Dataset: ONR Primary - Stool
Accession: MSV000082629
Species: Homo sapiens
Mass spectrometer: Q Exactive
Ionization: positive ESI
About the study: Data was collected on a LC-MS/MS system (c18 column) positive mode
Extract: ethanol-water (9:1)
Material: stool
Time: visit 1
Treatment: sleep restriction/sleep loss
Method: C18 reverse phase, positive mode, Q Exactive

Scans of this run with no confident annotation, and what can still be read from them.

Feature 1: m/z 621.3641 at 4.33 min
**abundant** 372.2040 [C21H28N2O4+•]; 371.1967 [C21H27N2O4+]
**less abundant** 621.3672 [C35H49N4O6+ (precursor)]; 373.2074
**low abundance** 285.1602 [C17H21N2O2+]; 142.8822; 68.9767
Which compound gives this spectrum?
Likely formula C35H48N4O6 ([M+H]+, ion C35H49N4O6+). Class: Tetrapyrroles and derivatives.
Candidates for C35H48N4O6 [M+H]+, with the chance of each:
- CCC1=C(C)C(Cc2[nH]c(C=C3N=C(CC4NC(=O)C(C)C4CC)C(C)=C3CCC(=O)OC)c(CCC(=O)OC)c2C)NC1=O (in silico), p=18%
- other, p=82%

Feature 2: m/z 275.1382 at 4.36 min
**abundant** 150.0914 [C9H12NO+]; 122.0964 [C8H12N+]
**less abundant** 258.1123 [C15H16NO3+ (loss of NH3)]; 140.0706 [C7H10NO2+]; 275.1391 [C15H19N2O3+ (precursor)]; 230.1177 [C14H16NO2+ (loss of CH3NO)]
**low abundance** 136.0755 [C8H10NO+]; 151.0959; 229.1331; 119.0853; 109.1012; 107.0852; 202.0868; 259.1157; 105.0697; 257.1279; 188.0703; 79.0544
Annotation?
Ion formula probably C15H19N2O3+. The call may need more than this one scan.

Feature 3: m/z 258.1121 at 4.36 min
**abundant** 258.1122 [C15H16NO3+ (precursor)]; 230.1169 [C14H16NO2+ (loss of CO)]
**less abundant** 162.0550 [C9H8NO2+ (loss of C6H8O)]; 224.1250; 202.1227 [C13H16NO+ (loss of C2O2)]; 140.0681; 202.0870 [C12H12NO2+ (loss of C3H4O)]
**low abundance** 145.1007 [C11H13+]; 159.1170 [C12H15+ (loss of C3HNO3)]; 147.1162; 249.7452; 211.9363; 86.9941; 58.9470
Which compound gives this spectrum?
Likely formula C15H15NO3 ([M+H]+, ion C15H16NO3+).

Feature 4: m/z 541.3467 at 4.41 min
**abundant** 457.3058 [C27H41N2O4+ (loss of CH8O4)]; 70.0654 [C4H8N+]; 439.2967 [C27H39N2O3+]; 523.3375 [C28H47N2O7+ (loss of H2O)]; 150.0913 [C9H12NO+]; 487.3166 [C28H43N2O5+ (loss of 3 H2O)]; 451.2968 [C28H39N2O3+ (loss of H10O5)]; 469.3079
**less abundant** 505.3273 [C28H45N2O6+ (loss of 2 H2O)]; 162.0920 [C10H12NO+]; 81.0700 [C6H9+]; 67.0546 [C5H7+]; 344.2569; 175.1114 [C12H15O+]; 72.0809 [C4H10N+]; 123.1172 [C9H15+]; 458.3094; 69.0704 [C5H9+]
Identity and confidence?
Ion formula probably C28H49N2O8+.

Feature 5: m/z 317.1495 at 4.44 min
**abundant** 317.1481 [C17H21N2O4+ (precursor)]
**less abundant** 192.1020 [C11H14NO2+]; 150.0914 [C9H12NO+]; 194.1185 [C11H16NO2+]; 289.1563; 174.0918 [C11H12NO+]; 226.9160; 299.2016; 107.0855 [C8H11+]; 81.0702 [C6H9+]; 107.0390; 197.9282; 152.0718; 69.9647; 54.0226
What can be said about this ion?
Likely formula C17H20N2O4 ([M+H]+, ion C17H21N2O4+). This scan alone may not settle the call.
Candidates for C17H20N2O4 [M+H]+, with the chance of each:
- CCC1=C(C)C(=O)NC1=Cc1[nH]c(C=O)c(CCC(=O)O)c1C (in silico), p=10%
- CCC1=C(C)C(=Cc2[nH]c(C=O)c(CCC(=O)O)c2C)NC1=O (in silico), p=4%
- other, p=86%

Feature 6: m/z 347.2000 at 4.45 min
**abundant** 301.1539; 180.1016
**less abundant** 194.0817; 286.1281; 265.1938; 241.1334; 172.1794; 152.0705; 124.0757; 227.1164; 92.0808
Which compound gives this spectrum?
Fragments with one fitting formula: 124.0757 C7H10NO+. Formula: undetermined. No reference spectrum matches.

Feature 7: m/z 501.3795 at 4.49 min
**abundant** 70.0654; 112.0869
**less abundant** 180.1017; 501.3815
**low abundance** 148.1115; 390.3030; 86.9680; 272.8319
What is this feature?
Fragments with one fitting formula: 112.0869 C5H10N3+, 70.0654 C4H8N+. Often a marker: 70.0654 (proline immonium); isomers are possible. Candidate ion formulas, none certain: C29H49N4O3+ 0.41. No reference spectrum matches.

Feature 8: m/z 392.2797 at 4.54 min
**abundant** 392.2799 [C23H38NO4+ (precursor)]; 374.2683 [C23H36NO3+ (loss of H2O)]
**less abundant** 375.2729; 357.2789; 374.3089
**low abundance** 346.2758; 133.1010 [C10H13+]; 125.0328; 323.3070; 64.0020; 233.0084; 150.8993
Best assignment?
Ion formula probably C23H38NO4+.

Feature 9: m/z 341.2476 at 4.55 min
**abundant** 341.2475 [C23H33O2+ (precursor)]
**less abundant** 317.1170; 107.0855 [C8H11+]; 213.1641 [C16H21+]; 281.2266 [C21H29+ (loss of C2H4O2)]; 171.1171 [C13H15+]; 323.2372 [C23H31O+ (loss of H2O)]; 119.0857 [C9H11+]; 231.1375 [C15H19O2+]; 185.1325 [C14H17+]; 81.0700 [C6H9+]; 135.1167 [C10H15+]; 93.0700 [C7H9+]; 199.1479 [C15H19+]; 159.1170 [C12H15+]; 105.0699 [C8H9+]; 121.1009 [C9H13+]; 213.1272 [C15H17O+]
Identity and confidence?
Likely formula C23H36O4 ([M+H-2H2O]+, ion C23H33O2+). Class: Steroids and steroid derivatives.
Candidates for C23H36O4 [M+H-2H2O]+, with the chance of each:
- CC(CC(=O)O)C1CCC2C3C=CC4CC(O)CCC4(C)C3CC(O)C12C, p=8%
- CC(CC(=O)O)C1C=CC2C3C(O)CC4CC(O)CCC4(C)C3CCC12C (in silico), p=3%
- other, p=89%

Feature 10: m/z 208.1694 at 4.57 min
**abundant** 208.1696 [C13H22NO+ (precursor)]
**less abundant** 110.0599 [C6H8NO+ (loss of C7H14)]; 162.0912; 149.0598; 84.9598; 107.0858 [C8H11+]; 95.0855 [C7H11+]; 123.0803 [C8H11O+ (loss of C5H11N)]; 133.1011 [C10H13+ (loss of C3H9NO)]; 121.0648 [C8H9O+ (loss of C5H13N)]; 97.0647 [C6H9O+]; 93.0701 [C7H9+]; 180.1015; 147.1171 [C11H15+ (loss of C2H7NO)]
**low abundance** 81.0701 [C6H9+]; 180.1748 [C12H22N+ (loss of CO)]; 91.0542 [C7H7+]; 79.0544 [C6H7+]
Which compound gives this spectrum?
Ion formula probably C13H22NO+.
Candidates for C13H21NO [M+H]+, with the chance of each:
- CC(=O)C1=CCC2(C)CCCC(N)C2C1, p=4%
- CC(=O)C1=CC2C(N)CCCC2(C)CC1, p=3%
- N-(3,5-dimethyl-1-adamantyl)formamide, CC12CC3CC(C)(C1)CC(NC=O)(C3)C2, p=3%
- other, p=90%

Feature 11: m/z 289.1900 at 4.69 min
**abundant** 289.1901 [C17H25N2O2+ (precursor)]; 257.1648 [C16H21N2O+ (loss of CH4O)]; 228.1254 [C14H16N2O+•]; 258.1719 [C16H22N2O+•]; 229.1333 [C14H17N2O+ (loss of C3H8O)]
**less abundant** 90.9767; 203.0715; 243.1490 [C15H19N2O+ (loss of C2H6O)]; 111.9916; 199.0866; 95.0850 [C7H11+]
**low abundance** 88.9776; 220.9348; 59.0889
Which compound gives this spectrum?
Ion formula probably C17H25N2O2+.

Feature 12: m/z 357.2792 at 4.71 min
**abundant** 357.2774 [C24H37O2+ (precursor)]; 339.2703
**less abundant** 85.0648 [C5H9O+]; 95.0854 [C7H11+]; 321.2577 [C24H33+ (loss of 2 H2O)]; 213.1634 [C16H21+]; 93.0698 [C7H9+]; 169.1017 [C13H13+]; 121.1011 [C9H13+]; 131.0858 [C10H11+]; 173.1330 [C13H17+]; 171.1165 [C13H15+]; 159.1166 [C12H15+]; 253.1938; 107.0856 [C8H11+]; 157.1015 [C12H13+]; 67.0546 [C5H7+]; 109.1013 [C8H13+]
What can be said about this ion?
Ion formula probably C24H37O2+.

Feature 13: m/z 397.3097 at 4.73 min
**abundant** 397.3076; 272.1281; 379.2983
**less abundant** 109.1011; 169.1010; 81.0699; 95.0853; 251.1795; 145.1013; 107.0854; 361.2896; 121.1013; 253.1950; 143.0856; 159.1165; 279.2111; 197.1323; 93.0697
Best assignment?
Mass differences fit 2 H2O to 361.2896. Fragments with one fitting formula: 169.1010 C13H13+, 159.1165 C12H15+, 145.1013 C11H13+, 143.0856 C11H11+, 121.1013 C9H13+, 109.1011 C8H13+, 107.0854 C8H11+, 95.0853 C7H11+, 93.0697 C7H9+, 81.0699 C6H9+. Formula: undetermined. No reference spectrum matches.

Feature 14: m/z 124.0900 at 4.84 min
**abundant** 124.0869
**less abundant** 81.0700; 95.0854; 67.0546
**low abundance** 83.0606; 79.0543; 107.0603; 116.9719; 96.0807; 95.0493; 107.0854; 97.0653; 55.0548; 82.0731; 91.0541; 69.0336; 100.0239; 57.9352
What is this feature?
Fragments with one fitting formula: 107.0854 C8H11+, 97.0653 C6H9O+, 95.0854 C7H11+, 95.0493 C6H7O+, 81.0700 C6H9+, 79.0543 C6H7+, 69.0336 C4H5O+, 67.0546 C5H7+, 55.0548 C4H7+. Formula: undetermined. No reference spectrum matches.

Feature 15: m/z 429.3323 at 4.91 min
**abundant** 298.2737 [C18H36NO2+]
**less abundant** 412.3040; 97.1012 [C7H13+]; 280.2614; 125.0959 [C8H13O+]; 299.2772; 139.1119 [C9H15O+]; 121.1012 [C9H13+]; 81.0699 [C6H9+]; 93.0699 [C7H9+]; 114.0549 [C5H8NO2+]; 203.1277 [C10H19O4+]
**low abundance** 69.0701 [C5H9+]; 339.3006 [C20H39N2O2+ (loss of C3H6O3)]; 189.1120; 107.0855; 83.0855; 411.2863
Annotation?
Ion formula probably C23H45N2O5+.

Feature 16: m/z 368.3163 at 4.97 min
**abundant** 368.3158 [C22H42NO3+ (precursor)]; 321.2780 [C21H37O2+ (loss of CH5NO)]
**less abundant** 81.0700 [C6H9+]; 279.2679 [C19H35O+ (loss of C3H7NO2)]; 121.1011 [C9H13+]; 95.0861 [C7H11+]; 263.2363 [C18H31O+]; 109.1008 [C8H13+]; 303.2682 [C21H35O+ (loss of CH7NO2)]; 107.0860 [C8H11+]; 151.1497; 93.0698 [C7H9+]; 270.0067; 352.3378; 50.9782; 83.0855 [C6H11+]; 127.9968; 53.9394
What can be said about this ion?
Ion formula probably C22H42NO3+.

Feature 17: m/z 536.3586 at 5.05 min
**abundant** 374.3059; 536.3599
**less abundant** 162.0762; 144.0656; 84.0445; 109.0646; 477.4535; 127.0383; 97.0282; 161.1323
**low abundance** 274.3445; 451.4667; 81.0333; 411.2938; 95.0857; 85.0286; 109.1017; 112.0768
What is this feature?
Mass differences fit C6H10O5 to 374.3059. Fragments with one fitting formula: 162.0762 C6H12NO4+, 161.1323 C12H17+, 144.0656 C6H10NO3+, 109.0646 C7H9O+, 97.0282 C5H5O2+, 84.0445 C4H6NO+. Candidate ion formulas, none certain: C30H50NO7+ 0.43. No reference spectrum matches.

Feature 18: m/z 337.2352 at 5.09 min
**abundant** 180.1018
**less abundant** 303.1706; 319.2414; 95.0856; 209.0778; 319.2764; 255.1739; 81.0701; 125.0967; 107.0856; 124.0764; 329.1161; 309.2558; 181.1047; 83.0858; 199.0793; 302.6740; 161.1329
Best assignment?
Ion formula probably C18H34NaO4+. The call may need more than this one scan. Much of the strong signal is not assigned to this ion.

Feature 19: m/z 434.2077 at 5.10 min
**abundant** 146.0599 [C9H8NO+]; 289.1545 [C16H21N2O3+]
**less abundant** 229.1338 [C14H17N2O+]
**low abundance** 301.1566; 147.0639; 290.1597; 81.0700; 422.2384; 125.0955; 130.8245; 97.8800; 138.0937; 79.0541; 123.0450
What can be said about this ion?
Likely formula C25H27N3O4 ([M+H]+, ion C25H28N3O4+).

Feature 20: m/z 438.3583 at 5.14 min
**abundant** 438.3578 [C26H48NO4+ (precursor)]; 348.2907 [C22H38NO2+ (loss of C4H10O2)]
**less abundant** 402.3355 [C26H44NO2+ (loss of 2 H2O)]; 420.3488; 380.3188
**low abundance** 81.0701 [C6H9+]; 95.0857 [C7H11+]; 330.2822; 119.0861 [C9H11+]; 362.3093; 411.2392; 97.1007 [C7H13+]; 125.0963 [C8H13O+]; 105.0094; 98.9862
What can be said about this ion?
Ion formula probably C26H48NO4+.

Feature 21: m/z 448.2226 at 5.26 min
**abundant** 160.0758 [C10H10NO+]
**less abundant** 289.1542 [C16H21N2O3+]; 430.3315; 301.1538 [C17H21N2O3+]
**low abundance** 161.0794; 229.1329 [C14H17N2O+]; 147.0675; 132.0809; 448.2222 [C26H30N3O4+ (precursor)]; 324.1474; 174.1300; 273.1583; 412.9795; 402.3392; 279.7231; 238.0428; 285.7139
Which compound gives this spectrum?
Likely formula C26H29N3O4 ([M+H]+, ion C26H30N3O4+).

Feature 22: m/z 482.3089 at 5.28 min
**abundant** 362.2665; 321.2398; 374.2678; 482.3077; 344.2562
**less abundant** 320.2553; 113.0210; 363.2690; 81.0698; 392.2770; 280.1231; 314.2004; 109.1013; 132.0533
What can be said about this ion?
Fragments with one fitting formula: 109.1013 C8H13+, 81.0698 C6H9+. Formula: undetermined. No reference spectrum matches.

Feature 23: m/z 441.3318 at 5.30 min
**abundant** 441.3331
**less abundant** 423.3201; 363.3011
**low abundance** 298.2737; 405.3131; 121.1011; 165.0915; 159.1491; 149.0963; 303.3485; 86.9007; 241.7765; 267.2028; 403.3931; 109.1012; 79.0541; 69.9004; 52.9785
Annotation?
The ion is C24H45N2O5+.

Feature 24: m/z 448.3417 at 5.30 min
**abundant** 160.0757 [C10H10NO+]
**less abundant** 289.1542; 448.3422 [C27H46NO4+ (precursor)]; 301.1535; 161.0795; 132.0807 [C9H10N+]
**low abundance** 229.1339; 147.0679; 290.1581; 430.3365; 145.0526
What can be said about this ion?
Ion formula probably C27H46NO4+.

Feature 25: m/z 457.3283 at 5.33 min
**abundant** 415.2816 [C24H40NaO4+ (loss of C3H6)]; 457.3295 [C27H46NaO4+ (precursor)]; 416.2841
**low abundance** 397.2705 [C24H38NaO3+ (loss of C3H8O)]; 398.2719; 95.0852; 121.1023; 83.0859; 286.8345; 109.1014; 417.3461; 138.8964; 67.0547; 62.9066; 70.0026
Identity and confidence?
Ion formula probably C27H46NaO4+.
Candidates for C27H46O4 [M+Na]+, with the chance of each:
- CC(C)OC1CC2CC(O)CCC2(C)C2CCC3(C)C(C(C)CCC(=O)O)CCC3C12, p=4%
- CC(C)OC(=O)CCC(C)C1CCC2C3C(O)CC4CC(O)CCC4(C)C3CCC12C, p=3%
- CC(C)OC(=O)CCC(C)C1CCC2C3CCC4CC(O)CCC4(C)C3CC(O)C12C (in silico), p=3%
- other, p=90%
